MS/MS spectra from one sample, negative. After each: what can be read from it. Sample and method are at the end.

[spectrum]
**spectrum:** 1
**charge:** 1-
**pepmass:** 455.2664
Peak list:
455.2662 : 100 C21H43O8S- (precursor)
96.9594 : 13 HO4S-
319.2292 : 3 C17H35O3S-
391.2321 : 2 C19H35O8- (C2H8S lost)
409.2430 : 2
122.9750 : 1 C2H3O4S-
112.9849 : 1
387.2152 : 1 C20H35O5S- (CH8O3 lost)
325.1829 : 1
79.9568 : 1
ID: Ion formula probably C21H43O8S-. Estimated probability 0.62. Retention time: 2.0 min. Collision energy 35.
Chance of each structure for C21H44O8S [M-H]-: CCCCCCCCCCCCCOCCOCCOCCOCCOS(=O)(=O)O 0.17; none of these 0.83

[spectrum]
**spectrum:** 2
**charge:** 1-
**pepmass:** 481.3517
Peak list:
151.0758 : 100 C9H11O2-
419.3527 : 34 C27H47O3- (CH2O3 lost)
437.3634 : 19 C27H49O4- (CO2 lost)
123.0810 : 18 C8H11O-
136.0522 : 17
481.3537 : 10 C28H49O6- (precursor)
169.0865 : 5 C9H13O3-
83.0500 : 5 C5H7O-
109.0653 : 4
294.8762 : 3
ID: Ion C28H49O6-, likely [M-H]- of C28H50O6; structure open. Estimated probability 0.73. Retention time: 2.1 min. Collision energy 35.

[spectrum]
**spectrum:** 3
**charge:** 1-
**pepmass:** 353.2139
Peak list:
353.2139 : 100 C20H33O3S- (precursor)
183.0110 : 18 C8H7O3S-
124.0500 : 2
292.2865 : 1
67.9373 : 1
ID: Ion formula probably C20H33O3S-. A better scan would help confirm this. Estimated probability 0.69. Retention time: 2.1 min. Collision energy 35.
Chance of each structure for C20H34O3S [M-H]-: 4-dodecan-4-yl-2,5-dimethylbenzenesulfonic acid, CCCCCCCCC(CCC)c1cc(C)c(S(=O)(=O)O)cc1C 0.05; 5-dodecan-5-yl-2,4-dimethylbenzenesulfonic acid, CCCCCCCC(CCCC)c1cc(S(=O)(=O)O)c(C)cc1C 0.04; 4-tetradecylbenzenesulfonic acid, CCCCCCCCCCCCCCc1ccc(S(=O)(=O)O)cc1 0.03; none of these 0.88

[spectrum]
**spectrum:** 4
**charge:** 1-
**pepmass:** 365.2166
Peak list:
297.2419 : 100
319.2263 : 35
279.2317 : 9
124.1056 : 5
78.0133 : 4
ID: Tentative formulas, best first: C21H33O3S- 0.32. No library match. Retention time: 2.0 min. Collision energy 35.

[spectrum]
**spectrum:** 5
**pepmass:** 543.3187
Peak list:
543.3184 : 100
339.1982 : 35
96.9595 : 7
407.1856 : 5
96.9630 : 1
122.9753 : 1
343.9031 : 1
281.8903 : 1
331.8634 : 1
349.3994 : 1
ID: Tentative formulas, best first: C32H47O5S- 0.08. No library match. Retention time: 2.0 min. Collision energy 35.

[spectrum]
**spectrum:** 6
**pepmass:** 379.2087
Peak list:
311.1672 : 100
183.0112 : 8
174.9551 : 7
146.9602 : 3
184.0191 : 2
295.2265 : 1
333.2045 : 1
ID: Tentative formulas, best first: C17H35N2O3S2- 0.32. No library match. The spectrum may be mixed. Retention time: 1.9 min. Collision energy 35.

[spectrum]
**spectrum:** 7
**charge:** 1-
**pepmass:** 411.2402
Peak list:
411.2401 : 100 C19H39O7S- (precursor)
96.9594 : 13 HO4S-
122.9750 : 1 C2H3O4S-
79.9566 : 1
195.2313 : 1
ID: Ion C19H39O7S-, likely [M-H]- of C19H40O7S; structure open. Class: Organic sulfuric acids and derivatives. Estimated probability 0.85. Retention time: 2.0 min. Collision energy 35.
Chance of each structure for C19H40O7S [M-H]-: 2-[2-(2-tridecoxyethoxy)ethoxy]ethyl hydrogen sulfate, CCCCCCCCCCCCCOCCOCCOCCOS(=O)(=O)O 0.41; CCCCCC(CC)OCC(OOS(=O)(=O)O)C(O)C(CC)CCCCC 0.06; none of these 0.53

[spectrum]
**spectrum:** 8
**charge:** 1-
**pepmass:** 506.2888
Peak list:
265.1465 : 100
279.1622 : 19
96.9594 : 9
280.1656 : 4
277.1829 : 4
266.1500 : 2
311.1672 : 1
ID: Tentative formulas, best first: C28H44NO5S- 0.16. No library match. Retention time: 1.8 min. Collision energy 35.

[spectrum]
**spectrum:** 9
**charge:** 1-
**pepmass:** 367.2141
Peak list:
367.2142 : 100 C17H35O6S- (precursor)
96.9594 : 19 HO4S-
299.1473 : 3
122.9750 : 1 C2H3O4S-
79.9568 : 1
321.1917 : 1
130.9240 : 1
113.1020 : 1
ID: [M-H]- of C17H36O6S; a weak lead is 2-(2-tridecoxyethoxy)ethyl hydrogen sulfate, CCCCCCCCCCCCCOCCOCCOS(=O)(=O)O or something close to it. Estimated probability 0.55. Retention time: 1.9 min. Collision energy 35.
Chance of each structure for C17H36O6S [M-H]-: 2-(2-tridecoxyethoxy)ethyl hydrogen sulfate, CCCCCCCCCCCCCOCCOCCOS(=O)(=O)O 0.55; none of these 0.45

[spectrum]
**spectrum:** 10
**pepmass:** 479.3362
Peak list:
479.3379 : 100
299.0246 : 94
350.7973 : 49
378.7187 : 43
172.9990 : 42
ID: Ion formula C28H47O6-; adduct and structure open. A better scan would help confirm this. Retention time: 2.1 min. Collision energy 35.

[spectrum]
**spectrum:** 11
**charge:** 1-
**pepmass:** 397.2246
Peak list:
397.2245 : 100 C18H37O7S- (precursor)
96.9594 : 17 HO4S-
79.9567 : 2
122.9749 : 2 C2H3O4S-
351.2020 : 2
311.1671 : 1 C17H27O3S- (CH10O4 lost)
329.2318 : 1
265.1451 : 1
293.2114 : 1
116.1229 : 1
ID: [M-H]- of C18H38O7S; a weak lead is 2-[2-(2-dodecoxyethoxy)ethoxy]ethyl hydrogen sulfate, CCCCCCCCCCCCOCCOCCOCCOS(=O)(=O)O or something close to it. Class: Organic sulfuric acids and derivatives. Estimated probability 0.58. Retention time: 1.8 min. Collision energy 35.
Chance of each structure for C18H38O7S [M-H]-: 2-[2-(2-dodecoxyethoxy)ethoxy]ethyl hydrogen sulfate, CCCCCCCCCCCCOCCOCCOCCOS(=O)(=O)O 0.58; none of these 0.42

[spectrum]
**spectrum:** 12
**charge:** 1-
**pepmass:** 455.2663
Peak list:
455.2664 : 100 C21H43O8S- (precursor)
319.2296 : 27 C17H35O3S-
391.2322 : 18 C19H35O8- (C2H8S lost)
409.2431 : 16
96.9594 : 11 HO4S-
387.2152 : 4 C20H35O5S- (CH8O3 lost)
124.0906 : 3
96.9626 : 2
243.1845 : 2
ID: Ion formula probably C21H43O8S-. Estimated probability 0.62. Retention time: 2.1 min. Collision energy 35.
Chance of each structure for C21H44O8S [M-H]-: CCCCCCCCCCCCCOCCOCCOCCOCCOS(=O)(=O)O 0.17; none of these 0.83

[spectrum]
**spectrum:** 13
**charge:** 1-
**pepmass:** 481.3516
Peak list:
151.0757 : 100 C9H11O2-
481.3513 : 84 C28H49O6- (precursor)
419.3503 : 33 C27H47O3- (CH2O3 lost)
295.2257 : 32 C18H31O3-
296.2290 : 28
421.3276 : 20 C26H45O4- (C2H4O2 lost)
145.1450 : 17
421.2840 : 15
212.9013 : 14
148.0522 : 14
ID: Ion formula C28H49O6-; adduct and structure open. A better scan would help confirm this. Estimated probability 0.93. Retention time: 2.1 min. Collision energy 35.

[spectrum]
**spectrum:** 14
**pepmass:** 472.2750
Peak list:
426.3070 : 100
426.2712 : 84 C20H36N5O5- (CH2O2 lost)
279.1622 : 51
265.1464 : 20
256.2025 : 19 C13H26N3O2-
382.2072 : 18 C17H28N5O5- (C4H10O2 lost)
369.2864 : 17 C19H37N4O3-
277.1837 : 16
311.1674 : 16
346.6525 : 16
ID: Ion formula probably C21H38N5O7-. A better scan would help confirm this. Estimated probability 0.67. Retention time: 1.8 min. Collision energy 35.

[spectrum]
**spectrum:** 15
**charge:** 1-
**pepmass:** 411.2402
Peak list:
96.9594 : 100 HO4S-
112.9849 : 20
79.9568 : 17
122.9749 : 10 C2H3O4S-
322.2488 : 6
115.1290 : 6
261.1648 : 5 C17H25S-
233.0822 : 5
389.1218 : 5
178.1963 : 5
ID: Ion C19H39O7S-, likely [M-H]- of C19H40O7S; structure open. Class: Organic sulfuric acids and derivatives. Estimated probability 0.82. Retention time: 2.0 min. Collision energy 35.
Chance of each structure for C19H40O7S [M-H]-: 2-[2-(2-tridecoxyethoxy)ethoxy]ethyl hydrogen sulfate, CCCCCCCCCCCCCOCCOCCOCCOS(=O)(=O)O 0.41; CCCCCC(CC)OCC(OOS(=O)(=O)O)C(O)C(CC)CCCCC 0.06; none of these 0.53

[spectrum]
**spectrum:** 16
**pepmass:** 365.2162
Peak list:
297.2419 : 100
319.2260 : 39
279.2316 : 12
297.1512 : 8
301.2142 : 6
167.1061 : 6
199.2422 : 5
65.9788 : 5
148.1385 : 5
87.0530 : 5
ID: Tentative formulas, best first: C21H33O3S- 0.64. If right, neutral C21H34O3S, [M-H]-. Assuming C21H33O3S-: main product ions: 319.2260 C20H31O3-, 301.2142 C20H29O2-, 297.1512 C16H25O3S-, 279.2316 C18H31O2-, 167.1061 C10H15O2-. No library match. The spectrum may be mixed. Retention time: 1.9 min. Collision energy 35.

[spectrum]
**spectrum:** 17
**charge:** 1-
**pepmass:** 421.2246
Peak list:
421.2249 : 100 C20H37O7S- (precursor)
80.9646 : 80 HO3S-
353.1988 : 33 C16H33O6S- (C4H4O lost)
375.2728 : 12
96.9594 : 4 HO4S-
277.1828 : 2
357.2610 : 1
279.1631 : 1
357.2825 : 1
325.1832 : 1
ID: Likely Docusate, CCCCC(CC)COC(=O)CC(C(=O)OCC(CC)CCCC)S(=O)(=O)O or a close isomer (C20H38O7S, [M-H]-). Class: Fatty Acyls. Estimated probability 0.76. Retention time: 1.9 min. Collision energy 35.
Chance of each structure for C20H38O7S [M-H]-: Docusate, CCCCC(CC)COC(=O)CC(C(=O)OCC(CC)CCCC)S(=O)(=O)O 0.49; 1,4-dioctoxy-1,4-dioxobutane-2-sulfonic acid, CCCCCCCCOC(=O)CC(C(=O)OCCCCCCCC)S(=O)(=O)O 0.10; CC(COC(=O)CC(C(=O)OCC(C)CC(C)(C)C)S(=O)(=O)O)CC(C)(C)C 0.07; 1,4-di(octan-3-yloxy)-1,4-dioxobutane-2-sulfonic acid, CCCCCC(CC)OC(=O)CC(C(=O)OC(CC)CCCCC)S(=O)(=O)O 0.04; 2,3-bis(2-ethylhexyl)-2-sulfobutanedioic acid, CCCCC(CC)CC(C(=O)O)C(CC(CC)CCCC)(C(=O)O)S(=O)(=O)O 0.04; none of these 0.26

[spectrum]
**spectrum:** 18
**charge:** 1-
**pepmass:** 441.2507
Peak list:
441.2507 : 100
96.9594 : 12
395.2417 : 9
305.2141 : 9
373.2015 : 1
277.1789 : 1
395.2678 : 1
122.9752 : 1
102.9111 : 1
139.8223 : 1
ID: Mass differences fit CH2O2 to 395.2417. Tentative formulas, best first: C20H41O8S- 0.16. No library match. Retention time: 1.9 min. Collision energy 35.

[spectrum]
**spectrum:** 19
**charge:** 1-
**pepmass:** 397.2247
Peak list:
397.2246 : 100 C18H37O7S- (precursor)
96.9594 : 17 HO4S-
277.1795 : 5 C17H25O3-
339.1984 : 5
79.9566 : 1
373.6826 : 1
383.1130 : 1
318.0079 : 1
ID: [M-H]- of C18H38O7S; a weak lead is 2-[2-(2-dodecoxyethoxy)ethoxy]ethyl hydrogen sulfate, CCCCCCCCCCCCOCCOCCOCCOS(=O)(=O)O or something close to it. Estimated probability 0.58. Retention time: 1.9 min. Collision energy 35.
Chance of each structure for C18H38O7S [M-H]-: 2-[2-(2-dodecoxyethoxy)ethoxy]ethyl hydrogen sulfate, CCCCCCCCCCCCOCCOCCOCCOS(=O)(=O)O 0.58; none of these 0.42

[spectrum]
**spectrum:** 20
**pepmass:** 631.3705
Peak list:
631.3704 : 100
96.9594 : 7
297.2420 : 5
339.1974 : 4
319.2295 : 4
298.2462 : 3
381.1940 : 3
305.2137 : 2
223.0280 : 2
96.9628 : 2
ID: Ion formula probably C32H55O12-. Another ion of the same compound would help confirm this. Retention time: 2.0 min. Collision energy 35.

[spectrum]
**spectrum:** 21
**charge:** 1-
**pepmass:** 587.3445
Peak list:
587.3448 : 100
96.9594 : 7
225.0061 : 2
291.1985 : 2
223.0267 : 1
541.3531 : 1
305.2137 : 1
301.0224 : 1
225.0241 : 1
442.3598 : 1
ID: Tentative formulas, best first: C27H57O9P2- 0.36. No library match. Retention time: 2.0 min. Collision energy 35.

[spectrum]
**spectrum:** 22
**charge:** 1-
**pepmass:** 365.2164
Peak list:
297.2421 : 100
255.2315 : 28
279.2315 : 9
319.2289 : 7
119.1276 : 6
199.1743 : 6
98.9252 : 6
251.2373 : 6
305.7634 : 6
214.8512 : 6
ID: Tentative formulas, best first: C21H33O3S- 0.28. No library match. Retention time: 2.1 min. Collision energy 35.

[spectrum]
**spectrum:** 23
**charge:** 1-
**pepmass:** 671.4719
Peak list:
339.1985 : 100 C15H31O8-
297.2417 : 13 C18H33O3-
295.2263 : 9 C18H31O3-
509.4369 : 7 C35H57O2-
163.0239 : 7 C5H7O6-
553.2765 : 6
305.2161 : 6
172.1142 : 6
127.9826 : 5
ID: Ion formula probably C37H67O10-. Another ion of the same compound would help confirm this. Estimated probability 0.73. Retention time: 2.1 min. Collision energy 35.

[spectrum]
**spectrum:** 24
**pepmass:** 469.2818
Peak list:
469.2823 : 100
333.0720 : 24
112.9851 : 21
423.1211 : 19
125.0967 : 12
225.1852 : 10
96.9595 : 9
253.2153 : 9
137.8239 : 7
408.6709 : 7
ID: Formula: undetermined. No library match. The spectrum may be mixed. Retention time: 2.1 min. Collision energy 35.

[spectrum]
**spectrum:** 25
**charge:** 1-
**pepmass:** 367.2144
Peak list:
367.2147 : 100 C17H35O6S- (precursor)
96.9595 : 20 HO4S-
239.0736 : 2
79.9568 : 2
122.9750 : 2 C2H3O4S-
253.0890 : 2
321.2416 : 2
225.0580 : 1
ID: [M-H]- of C17H36O6S; a weak lead is 2-(2-tridecoxyethoxy)ethyl hydrogen sulfate, CCCCCCCCCCCCCOCCOCCOS(=O)(=O)O or something close to it. Estimated probability 0.55. Retention time: 2.0 min. Collision energy 35.
Chance of each structure for C17H36O6S [M-H]-: 2-(2-tridecoxyethoxy)ethyl hydrogen sulfate, CCCCCCCCCCCCCOCCOCCOS(=O)(=O)O 0.55; none of these 0.45

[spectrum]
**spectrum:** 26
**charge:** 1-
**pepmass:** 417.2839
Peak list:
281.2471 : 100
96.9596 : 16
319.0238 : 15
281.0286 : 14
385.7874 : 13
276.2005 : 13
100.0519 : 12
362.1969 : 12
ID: Tentative formulas, best first: C22H41O7- 0.17. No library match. Retention time: 2.1 min. Collision energy 35.

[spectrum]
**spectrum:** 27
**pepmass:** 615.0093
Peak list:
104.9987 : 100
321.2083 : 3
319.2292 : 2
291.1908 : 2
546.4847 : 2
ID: Tentative formulas, best first: C15H20O24P- 0.26; C22H15O21- 0.12. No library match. Retention time: 2.1 min. Collision energy 35.

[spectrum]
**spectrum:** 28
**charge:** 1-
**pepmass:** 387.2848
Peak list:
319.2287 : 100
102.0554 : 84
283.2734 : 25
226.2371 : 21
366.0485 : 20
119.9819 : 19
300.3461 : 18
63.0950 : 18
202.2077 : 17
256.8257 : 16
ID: Tentative formulas, best first: C20H39N2O5- 0.40. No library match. Retention time: 2.0 min. Collision energy 35.

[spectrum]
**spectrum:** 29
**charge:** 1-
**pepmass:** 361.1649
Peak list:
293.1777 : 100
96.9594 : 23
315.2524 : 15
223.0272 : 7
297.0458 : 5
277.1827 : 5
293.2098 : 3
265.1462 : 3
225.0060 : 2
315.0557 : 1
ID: Tentative formulas, best first: C17H29O6S- 0.26. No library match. Retention time: 1.8 min. Collision energy 35.

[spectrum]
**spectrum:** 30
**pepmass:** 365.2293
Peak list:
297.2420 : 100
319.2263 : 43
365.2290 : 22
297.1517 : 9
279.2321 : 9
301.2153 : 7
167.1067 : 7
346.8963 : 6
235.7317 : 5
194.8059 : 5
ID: Tentative formulas, best first: C21H33O5- 0.28. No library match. Retention time: 1.9 min. Collision energy 35.

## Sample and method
Organism or sample type: Homo sapiens
MS platform: Obitrap ID-X Tribrid
Clinical group: deceased body donor
Decomposition stage: Fresh
Method: HILIC, negative ESI, metabolomics
Material: tibial bone
Time: 2-10 days (fresh, pre-placement)
Dataset: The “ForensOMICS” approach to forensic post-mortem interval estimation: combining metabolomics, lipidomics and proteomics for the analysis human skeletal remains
